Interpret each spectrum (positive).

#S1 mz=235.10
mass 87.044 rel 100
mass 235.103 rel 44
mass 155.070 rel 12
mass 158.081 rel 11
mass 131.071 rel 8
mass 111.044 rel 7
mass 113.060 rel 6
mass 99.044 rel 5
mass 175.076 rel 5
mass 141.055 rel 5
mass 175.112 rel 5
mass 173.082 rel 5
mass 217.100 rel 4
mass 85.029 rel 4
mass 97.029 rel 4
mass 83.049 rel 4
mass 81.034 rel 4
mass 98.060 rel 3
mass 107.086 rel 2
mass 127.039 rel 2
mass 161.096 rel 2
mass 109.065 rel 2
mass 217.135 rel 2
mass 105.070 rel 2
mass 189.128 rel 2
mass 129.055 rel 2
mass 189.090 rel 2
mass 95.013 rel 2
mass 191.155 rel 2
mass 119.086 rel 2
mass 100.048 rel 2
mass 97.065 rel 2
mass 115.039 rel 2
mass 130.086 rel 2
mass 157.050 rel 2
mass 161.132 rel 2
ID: Low-mass fragments fit 158.081 C7H12NO3+, 131.071 C6H11O3+, 113.060 C6H9O2+, 99.044 C5H7O2+, 87.044 C4H7O2+. No formula scored well. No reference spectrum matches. Elutes at 81 s.

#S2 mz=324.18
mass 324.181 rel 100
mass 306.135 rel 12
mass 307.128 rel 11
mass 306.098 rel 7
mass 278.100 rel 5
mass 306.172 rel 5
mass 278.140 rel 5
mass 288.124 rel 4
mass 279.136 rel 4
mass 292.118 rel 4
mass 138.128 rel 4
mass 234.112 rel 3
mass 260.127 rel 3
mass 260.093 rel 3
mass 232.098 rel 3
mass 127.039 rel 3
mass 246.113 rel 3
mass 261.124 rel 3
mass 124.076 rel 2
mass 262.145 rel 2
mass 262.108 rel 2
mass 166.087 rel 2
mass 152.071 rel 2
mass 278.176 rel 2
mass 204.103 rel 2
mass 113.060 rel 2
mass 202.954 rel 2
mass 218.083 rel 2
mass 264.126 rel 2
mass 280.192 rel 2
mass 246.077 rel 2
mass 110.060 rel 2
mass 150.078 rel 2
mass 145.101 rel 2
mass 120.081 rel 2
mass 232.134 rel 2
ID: Low-mass fragments fit 166.087 C9H12NO2+, 152.071 C8H10NO2+, 150.078 C6H8N5+, 145.101 C11H13+, 138.128 C9H16N+, 127.039 C6H7O3+, 124.076 C7H10NO+, 120.081 C8H10N+, 113.060 C6H9O2+, 110.060 C6H8NO+. No formula scored well. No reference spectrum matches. Elutes at 181 s.

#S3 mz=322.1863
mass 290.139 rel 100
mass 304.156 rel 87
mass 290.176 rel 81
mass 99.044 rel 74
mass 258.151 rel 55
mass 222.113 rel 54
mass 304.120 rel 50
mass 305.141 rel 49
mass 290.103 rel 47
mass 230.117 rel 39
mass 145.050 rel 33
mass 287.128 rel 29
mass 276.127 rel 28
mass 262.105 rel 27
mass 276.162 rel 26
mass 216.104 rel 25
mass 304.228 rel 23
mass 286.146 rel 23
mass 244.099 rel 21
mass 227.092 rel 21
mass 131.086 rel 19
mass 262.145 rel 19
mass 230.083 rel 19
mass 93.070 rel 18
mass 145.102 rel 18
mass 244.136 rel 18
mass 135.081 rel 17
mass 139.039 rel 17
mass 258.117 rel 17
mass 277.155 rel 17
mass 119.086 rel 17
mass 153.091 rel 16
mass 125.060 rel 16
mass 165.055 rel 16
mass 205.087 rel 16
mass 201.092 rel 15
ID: Low-mass fragments fit 145.050 C6H9O4+, 119.086 C9H11+, 99.044 C5H7O2+, 93.070 C7H9+. No formula scored well. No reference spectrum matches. Elutes at 300 s.

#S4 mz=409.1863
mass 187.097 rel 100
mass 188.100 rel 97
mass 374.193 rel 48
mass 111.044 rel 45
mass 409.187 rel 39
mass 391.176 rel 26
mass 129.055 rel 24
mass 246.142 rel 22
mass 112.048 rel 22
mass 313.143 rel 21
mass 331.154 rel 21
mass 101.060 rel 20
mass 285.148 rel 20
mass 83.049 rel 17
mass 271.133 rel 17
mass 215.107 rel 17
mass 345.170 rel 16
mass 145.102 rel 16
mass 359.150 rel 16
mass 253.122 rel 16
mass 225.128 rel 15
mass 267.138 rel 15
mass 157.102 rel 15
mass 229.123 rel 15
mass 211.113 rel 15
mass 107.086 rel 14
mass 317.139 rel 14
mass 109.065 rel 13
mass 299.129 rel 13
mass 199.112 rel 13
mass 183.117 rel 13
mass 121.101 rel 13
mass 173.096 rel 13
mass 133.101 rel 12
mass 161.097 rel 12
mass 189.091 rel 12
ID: Low-mass fragments fit 157.102 C12H13+, 145.102 C11H13+, 133.101 C10H13+, 129.055 C6H9O3+, 121.101 C9H13+, 111.044 C6H7O2+, 109.065 C7H9O+, 107.086 C8H11+, 101.060 C5H9O2+, 83.049 C5H7O+. No formula scored well. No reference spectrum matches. Elutes at 406 s.

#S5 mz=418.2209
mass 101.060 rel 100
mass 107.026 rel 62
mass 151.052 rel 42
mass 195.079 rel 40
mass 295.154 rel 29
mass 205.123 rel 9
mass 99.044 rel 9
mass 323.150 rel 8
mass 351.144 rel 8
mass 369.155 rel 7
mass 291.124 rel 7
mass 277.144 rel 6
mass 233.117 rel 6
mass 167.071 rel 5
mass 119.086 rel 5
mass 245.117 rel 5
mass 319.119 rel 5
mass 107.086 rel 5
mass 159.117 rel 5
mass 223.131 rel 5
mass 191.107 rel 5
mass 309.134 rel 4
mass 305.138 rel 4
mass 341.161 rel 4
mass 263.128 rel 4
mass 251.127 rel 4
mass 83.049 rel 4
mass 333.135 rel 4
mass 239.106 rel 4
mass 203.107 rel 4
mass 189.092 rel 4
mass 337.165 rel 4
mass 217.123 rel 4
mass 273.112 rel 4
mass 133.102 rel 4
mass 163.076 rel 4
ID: Low-mass fragments fit 167.071 C9H11O3+, 119.086 C9H11+, 101.060 C5H9O2+, 99.044 C5H7O2+. No formula scored well. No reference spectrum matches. Elutes at 416 s.

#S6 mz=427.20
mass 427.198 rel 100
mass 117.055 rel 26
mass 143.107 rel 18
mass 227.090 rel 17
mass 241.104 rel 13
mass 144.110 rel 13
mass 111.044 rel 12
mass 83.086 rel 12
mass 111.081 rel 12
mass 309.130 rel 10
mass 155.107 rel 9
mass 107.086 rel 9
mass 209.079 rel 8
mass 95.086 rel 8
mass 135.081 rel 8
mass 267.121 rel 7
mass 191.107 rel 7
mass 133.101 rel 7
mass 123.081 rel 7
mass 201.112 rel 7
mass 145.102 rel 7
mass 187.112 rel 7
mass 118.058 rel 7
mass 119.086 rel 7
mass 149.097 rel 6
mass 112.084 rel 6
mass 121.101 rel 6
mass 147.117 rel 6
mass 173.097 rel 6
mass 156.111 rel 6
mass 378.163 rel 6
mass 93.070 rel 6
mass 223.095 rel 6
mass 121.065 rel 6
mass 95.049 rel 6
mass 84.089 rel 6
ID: Low-mass fragments fit 155.107 C9H15O2+, 149.097 C10H13O+, 147.117 C11H15+, 145.102 C11H13+, 143.107 C8H15O2+, 135.081 C9H11O+, 133.101 C10H13+, 123.081 C8H11O+, 121.101 C9H13+, 121.065 C8H9O+, 119.086 C9H11+, 117.055 C5H9O3+, 111.081 C7H11O+, 111.044 C6H7O2+, 107.086 C8H11+, 95.086 C7H11+, 95.049 C6H7O+, 93.070 C7H9+, 83.086 C6H11+. No formula scored well. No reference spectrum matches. Elutes at 496 s.

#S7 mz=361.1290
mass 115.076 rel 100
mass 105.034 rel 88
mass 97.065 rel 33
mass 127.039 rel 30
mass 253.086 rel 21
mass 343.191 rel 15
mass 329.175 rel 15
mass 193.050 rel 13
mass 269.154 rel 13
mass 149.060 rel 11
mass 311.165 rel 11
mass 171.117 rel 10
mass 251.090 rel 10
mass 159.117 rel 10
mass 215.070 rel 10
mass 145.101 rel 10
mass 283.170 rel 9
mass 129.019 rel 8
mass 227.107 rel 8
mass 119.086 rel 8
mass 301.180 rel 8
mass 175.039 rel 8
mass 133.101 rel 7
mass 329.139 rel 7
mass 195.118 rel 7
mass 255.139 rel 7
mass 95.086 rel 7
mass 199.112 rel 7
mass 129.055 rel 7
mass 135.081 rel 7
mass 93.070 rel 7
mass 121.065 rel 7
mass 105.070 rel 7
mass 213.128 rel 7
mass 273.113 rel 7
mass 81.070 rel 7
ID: Low-mass fragments fit 171.117 C13H15+, 159.117 C12H15+, 145.101 C11H13+, 135.081 C9H11O+, 133.101 C10H13+, 129.055 C6H9O3+, 129.019 C5H5O4+, 127.039 C6H7O3+, 121.065 C8H9O+, 119.086 C9H11+, 115.076 C6H11O2+, 105.070 C8H9+, 97.065 C6H9O+, 95.086 C7H11+, 93.070 C7H9+, 81.070 C6H9+. No formula scored well. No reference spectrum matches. Elutes at 540 s.

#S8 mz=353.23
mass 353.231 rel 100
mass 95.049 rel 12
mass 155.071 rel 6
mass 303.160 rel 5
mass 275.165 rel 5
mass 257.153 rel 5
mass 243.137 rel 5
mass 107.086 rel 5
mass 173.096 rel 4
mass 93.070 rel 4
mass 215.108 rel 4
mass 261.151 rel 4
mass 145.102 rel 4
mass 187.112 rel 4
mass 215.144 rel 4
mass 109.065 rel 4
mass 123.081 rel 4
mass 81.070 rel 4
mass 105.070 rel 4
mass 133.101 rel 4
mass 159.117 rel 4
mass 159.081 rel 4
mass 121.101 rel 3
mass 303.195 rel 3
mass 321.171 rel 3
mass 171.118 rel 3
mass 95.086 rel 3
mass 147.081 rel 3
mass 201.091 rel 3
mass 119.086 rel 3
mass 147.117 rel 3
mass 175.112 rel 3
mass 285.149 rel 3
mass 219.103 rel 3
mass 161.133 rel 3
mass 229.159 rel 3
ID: Low-mass fragments fit 161.133 C12H17+, 159.117 C12H15+, 147.117 C11H15+, 145.102 C11H13+, 133.101 C10H13+, 123.081 C8H11O+, 121.101 C9H13+, 119.086 C9H11+, 109.065 C7H9O+, 107.086 C8H11+, 105.070 C8H9+, 95.086 C7H11+, 95.049 C6H7O+, 93.070 C7H9+, 81.070 C6H9+. No formula scored well. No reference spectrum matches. Elutes at 544 s.

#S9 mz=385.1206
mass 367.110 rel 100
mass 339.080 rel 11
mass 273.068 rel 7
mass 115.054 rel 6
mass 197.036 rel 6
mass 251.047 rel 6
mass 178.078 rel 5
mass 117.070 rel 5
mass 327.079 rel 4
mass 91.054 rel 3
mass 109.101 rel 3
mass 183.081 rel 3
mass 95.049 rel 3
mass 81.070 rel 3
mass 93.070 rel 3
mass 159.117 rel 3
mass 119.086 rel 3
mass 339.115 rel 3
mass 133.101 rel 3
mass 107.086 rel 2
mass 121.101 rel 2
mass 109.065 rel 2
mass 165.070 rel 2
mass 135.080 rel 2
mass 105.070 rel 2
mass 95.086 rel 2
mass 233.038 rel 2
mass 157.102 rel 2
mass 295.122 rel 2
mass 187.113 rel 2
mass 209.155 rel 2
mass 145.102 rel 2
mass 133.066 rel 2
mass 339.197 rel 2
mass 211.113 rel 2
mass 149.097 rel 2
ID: Low-mass fragments fit 115.054 C9H7+. No formula scored well. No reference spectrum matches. Elutes at 592 s.

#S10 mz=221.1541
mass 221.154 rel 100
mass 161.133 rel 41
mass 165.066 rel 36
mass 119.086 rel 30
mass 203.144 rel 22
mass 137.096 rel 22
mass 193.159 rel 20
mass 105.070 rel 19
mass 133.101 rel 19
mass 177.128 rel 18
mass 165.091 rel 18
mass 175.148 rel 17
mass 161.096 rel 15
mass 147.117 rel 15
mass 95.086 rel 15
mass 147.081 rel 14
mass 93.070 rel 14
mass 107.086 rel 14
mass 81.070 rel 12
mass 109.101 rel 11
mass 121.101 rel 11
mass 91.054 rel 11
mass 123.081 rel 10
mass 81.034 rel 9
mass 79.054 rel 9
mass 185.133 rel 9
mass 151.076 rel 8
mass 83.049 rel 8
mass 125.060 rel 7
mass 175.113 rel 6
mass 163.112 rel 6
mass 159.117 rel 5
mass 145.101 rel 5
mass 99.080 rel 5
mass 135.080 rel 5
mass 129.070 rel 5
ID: Low-mass fragments fit 163.112 C11H15O+, 161.133 C12H17+, 159.117 C12H15+, 151.076 C9H11O2+, 147.117 C11H15+, 145.101 C11H13+, 137.096 C9H13O+, 135.080 C9H11O+, 133.101 C10H13+, 125.060 C7H9O2+, 123.081 C8H11O+, 121.101 C9H13+, 119.086 C9H11+, 109.101 C8H13+, 107.086 C8H11+, 105.070 C8H9+, 99.080 C6H11O+, 95.086 C7H11+, 93.070 C7H9+, 91.054 C7H7+, 83.049 C5H7O+, 81.070 C6H9+, 81.034 C5H5O+, 79.054 C6H7+. Often a marker: 91.054 (benzyl or tropylium); isomers are possible. No formula scored well. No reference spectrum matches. Elutes at 593 s.

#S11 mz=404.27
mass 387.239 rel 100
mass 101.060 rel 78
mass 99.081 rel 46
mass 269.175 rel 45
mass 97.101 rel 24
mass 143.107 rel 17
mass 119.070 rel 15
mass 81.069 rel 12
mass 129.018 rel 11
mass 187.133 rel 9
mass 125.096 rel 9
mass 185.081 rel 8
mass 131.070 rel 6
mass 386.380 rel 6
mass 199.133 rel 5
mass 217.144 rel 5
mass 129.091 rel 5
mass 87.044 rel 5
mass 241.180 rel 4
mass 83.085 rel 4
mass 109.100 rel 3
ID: Low-mass fragments fit 143.107 C8H15O2+, 131.070 C6H11O3+, 129.018 C5H5O4+, 125.096 C8H13O+, 119.070 C5H11O3+, 101.060 C5H9O2+, 99.081 C6H11O+, 97.101 C7H13+. No formula scored well. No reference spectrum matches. Elutes at 631 s.

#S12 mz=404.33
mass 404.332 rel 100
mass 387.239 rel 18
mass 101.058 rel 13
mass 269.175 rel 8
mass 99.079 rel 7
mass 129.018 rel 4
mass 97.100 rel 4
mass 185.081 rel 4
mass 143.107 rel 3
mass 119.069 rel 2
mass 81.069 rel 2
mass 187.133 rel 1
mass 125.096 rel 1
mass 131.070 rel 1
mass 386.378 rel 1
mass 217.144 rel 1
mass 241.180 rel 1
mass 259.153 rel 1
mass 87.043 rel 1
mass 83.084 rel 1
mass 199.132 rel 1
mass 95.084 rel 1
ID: Low-mass fragments fit 143.107 C8H15O2+, 131.070 C6H11O3+, 129.018 C5H5O4+, 125.096 C8H13O+. No formula scored well. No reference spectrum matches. Elutes at 631 s.

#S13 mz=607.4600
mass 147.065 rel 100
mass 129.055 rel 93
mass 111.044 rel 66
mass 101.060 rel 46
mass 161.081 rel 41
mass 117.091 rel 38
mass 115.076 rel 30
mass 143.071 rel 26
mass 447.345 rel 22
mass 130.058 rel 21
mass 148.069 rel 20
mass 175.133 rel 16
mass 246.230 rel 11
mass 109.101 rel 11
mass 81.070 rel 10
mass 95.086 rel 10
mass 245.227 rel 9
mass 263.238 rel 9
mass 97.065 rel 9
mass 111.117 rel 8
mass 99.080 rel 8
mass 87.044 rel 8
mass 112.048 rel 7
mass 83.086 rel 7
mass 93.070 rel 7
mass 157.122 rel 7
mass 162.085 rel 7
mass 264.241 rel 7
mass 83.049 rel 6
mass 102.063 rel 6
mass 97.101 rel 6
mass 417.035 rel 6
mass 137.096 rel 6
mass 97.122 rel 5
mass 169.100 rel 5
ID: Low-mass fragments fit 161.081 C7H13O4+, 147.065 C6H11O4+, 143.071 C7H11O3+, 129.055 C6H9O3+, 117.091 C6H13O2+, 115.076 C6H11O2+, 111.117 C8H15+, 111.044 C6H7O2+, 109.101 C8H13+, 101.060 C5H9O2+, 99.080 C6H11O+, 97.101 C7H13+, 97.065 C6H9O+, 95.086 C7H11+, 93.070 C7H9+, 87.044 C4H7O2+, 83.086 C6H11+, 83.049 C5H7O+, 81.070 C6H9+. No formula scored well. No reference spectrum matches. Elutes at 690 s.

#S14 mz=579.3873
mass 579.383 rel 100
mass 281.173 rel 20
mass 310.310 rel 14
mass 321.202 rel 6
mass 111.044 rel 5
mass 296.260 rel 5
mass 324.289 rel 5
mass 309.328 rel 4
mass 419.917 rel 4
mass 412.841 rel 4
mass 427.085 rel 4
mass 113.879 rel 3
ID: Low-mass fragments fit 111.044 C6H7O2+. No formula scored well. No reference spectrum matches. Elutes at 712 s.

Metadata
Source given for the study: environmental samples
Mass spectrometer: Q Exactive
This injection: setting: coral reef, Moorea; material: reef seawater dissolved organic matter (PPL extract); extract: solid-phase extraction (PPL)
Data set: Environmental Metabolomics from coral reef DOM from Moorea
